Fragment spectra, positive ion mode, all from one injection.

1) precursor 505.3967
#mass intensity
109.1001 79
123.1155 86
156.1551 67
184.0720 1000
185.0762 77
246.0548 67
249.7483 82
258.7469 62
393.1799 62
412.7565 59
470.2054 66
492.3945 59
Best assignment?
By mass alone: 123.1155 C9H15+, 109.1001 C8H13+. Retention 47.4 min.

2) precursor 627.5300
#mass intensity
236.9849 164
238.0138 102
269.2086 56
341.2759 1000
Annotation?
Ion formula C41H71O4+; adduct and structure open. This scan alone may not settle the call. Some main peaks are unassigned, so the spectrum may be mixed. Retention 47.7 min.

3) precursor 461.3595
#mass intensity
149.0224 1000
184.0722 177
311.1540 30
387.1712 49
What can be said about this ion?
Best ion formula, uncertain: C29H49O4+. Retention 47.7 min.
Peak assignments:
184.0722 C9H12O4+•
149.0224 C8H5O3+
Candidates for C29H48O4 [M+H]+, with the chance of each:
1-O-decyl 2-O-undecyl benzene-1,2-dicarboxylate, CCCCCCCCCCCOC(=O)c1ccccc1C(=O)OCCCCCCCCCC, p=0.16
1-O-decyl 2-O-(9-methyldecyl) benzene-1,2-dicarboxylate, CCCCCCCCCCOC(=O)c1ccccc1C(=O)OCCCCCCCCC(C)C, p=0.07
CCCCCCCCCCCCCCOC(=O)c1ccccc1C(=O)OC(C)CCC(C)C, p=0.05
2-O-(8-methylnonyl) 1-O-undecyl benzene-1,2-dicarboxylate, CCCCCCCCCCCOC(=O)c1ccccc1C(=O)OCCCCCCCC(C)C, p=0.04
1-O-butyl 2-O-heptadecyl benzene-1,2-dicarboxylate, CCCCCCCCCCCCCCCCCOC(=O)c1ccccc1C(=O)OCCCC, p=0.03
other, p=0.65

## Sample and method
Source: Mus musculus
Instrument: LTQ Orbitrap Velos
Preparation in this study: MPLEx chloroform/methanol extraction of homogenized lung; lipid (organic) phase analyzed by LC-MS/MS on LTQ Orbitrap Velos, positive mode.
Material: lung
Method: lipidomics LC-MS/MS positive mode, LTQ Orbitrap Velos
Time: 7 days
Title: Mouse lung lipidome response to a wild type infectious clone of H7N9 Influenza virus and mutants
